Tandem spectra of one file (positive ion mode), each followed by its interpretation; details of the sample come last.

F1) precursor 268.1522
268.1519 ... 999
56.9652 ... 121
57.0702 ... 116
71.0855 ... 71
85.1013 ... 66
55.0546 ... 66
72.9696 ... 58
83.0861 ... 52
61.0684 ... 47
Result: Likely formula C12H23NO4 ([M+Na]+, ion C12H23NNaO4+). Class: Piperidines. This ion alone may not settle the call. RT 453 s.

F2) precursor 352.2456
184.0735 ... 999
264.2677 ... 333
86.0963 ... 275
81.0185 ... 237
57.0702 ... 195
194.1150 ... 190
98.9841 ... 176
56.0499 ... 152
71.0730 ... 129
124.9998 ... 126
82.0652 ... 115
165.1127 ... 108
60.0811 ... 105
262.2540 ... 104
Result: Low-mass fragments fit 86.0963 C5H12N+, 57.0702 C4H9+, 56.0499 C3H6N+. RT 867 s.

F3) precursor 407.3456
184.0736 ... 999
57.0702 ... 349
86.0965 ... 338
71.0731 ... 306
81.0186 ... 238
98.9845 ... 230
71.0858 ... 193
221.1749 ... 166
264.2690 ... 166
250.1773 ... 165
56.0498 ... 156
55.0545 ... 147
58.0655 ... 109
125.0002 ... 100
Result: Low-mass fragments fit 86.0965 C5H12N+, 71.0858 C5H11+, 57.0702 C4H9+. RT 738 s.

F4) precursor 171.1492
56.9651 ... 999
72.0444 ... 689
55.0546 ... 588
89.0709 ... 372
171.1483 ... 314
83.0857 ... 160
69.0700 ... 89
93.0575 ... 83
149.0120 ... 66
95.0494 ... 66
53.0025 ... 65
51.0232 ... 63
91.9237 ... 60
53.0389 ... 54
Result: Peaks explained: 89.0709 C3H9N2O+, 72.0444 C3H6NO+, 55.0546 C4H7+. Likely formula C9H18N2O ([M+H]+, ion C9H19N2O+). RT 763 s.
Chance of each structure for C9H18N2O [M+H]+: 3-Cyclohexyl-1,1-dimethylurea, CN(C)C(=O)NC1CCCCC1 0.39 | none of these 0.61

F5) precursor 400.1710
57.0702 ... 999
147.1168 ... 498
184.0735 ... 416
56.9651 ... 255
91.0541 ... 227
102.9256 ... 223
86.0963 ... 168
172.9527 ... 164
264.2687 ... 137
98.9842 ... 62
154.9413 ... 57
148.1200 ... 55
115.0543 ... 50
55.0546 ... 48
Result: Low-mass fragments fit 147.1168 C11H15+, 91.0541 C7H7+, 57.0702 C4H9+. RT 894 s.

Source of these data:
Sample origin: Homo sapiens
Instrument: Q Exactive
Study design: Plasma from first-episode psychosis patients was profiled by untargeted LC-MS and a targeted kit to characterize antipsychotic medication effects and metabolic signatures. Each sample was injected in triplicate, with replicates run in separate batches.
Clinical group: first episode psychosis
Material: plasma
Project: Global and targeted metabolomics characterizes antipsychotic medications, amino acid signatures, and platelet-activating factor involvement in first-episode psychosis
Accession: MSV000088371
